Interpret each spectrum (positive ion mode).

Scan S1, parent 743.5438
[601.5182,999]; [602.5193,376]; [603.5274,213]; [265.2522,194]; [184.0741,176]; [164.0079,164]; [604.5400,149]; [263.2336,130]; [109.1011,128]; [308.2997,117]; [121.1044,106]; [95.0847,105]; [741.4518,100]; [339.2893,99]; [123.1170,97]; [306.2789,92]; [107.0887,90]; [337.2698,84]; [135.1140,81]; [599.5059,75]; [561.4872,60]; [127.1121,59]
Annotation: Tentative composition C41H77NO8P+. The selected precursor is its M+1 isotope peak. Retention 8.3 min.

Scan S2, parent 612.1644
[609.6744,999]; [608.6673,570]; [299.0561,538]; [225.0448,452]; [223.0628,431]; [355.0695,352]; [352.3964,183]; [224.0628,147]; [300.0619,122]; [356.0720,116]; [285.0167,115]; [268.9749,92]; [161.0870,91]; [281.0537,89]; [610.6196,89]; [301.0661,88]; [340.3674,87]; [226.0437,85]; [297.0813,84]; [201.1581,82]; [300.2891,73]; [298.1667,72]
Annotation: Likely siloxane background ion. A better scan would help confirm this. Retention 8.9 min.

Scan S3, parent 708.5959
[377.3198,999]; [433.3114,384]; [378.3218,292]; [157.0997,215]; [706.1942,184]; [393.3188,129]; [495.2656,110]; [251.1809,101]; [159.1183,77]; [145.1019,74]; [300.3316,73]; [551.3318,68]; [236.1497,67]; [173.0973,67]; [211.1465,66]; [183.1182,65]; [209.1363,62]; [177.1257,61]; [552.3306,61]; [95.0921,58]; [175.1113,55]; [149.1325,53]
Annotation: Fragments with one fitting formula: 149.1325 C11H17+, 145.1019 C11H13+. Retention 9.8 min.

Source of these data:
MS platform: maXis
Method: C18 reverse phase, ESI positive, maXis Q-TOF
Run type: blank
Dataset: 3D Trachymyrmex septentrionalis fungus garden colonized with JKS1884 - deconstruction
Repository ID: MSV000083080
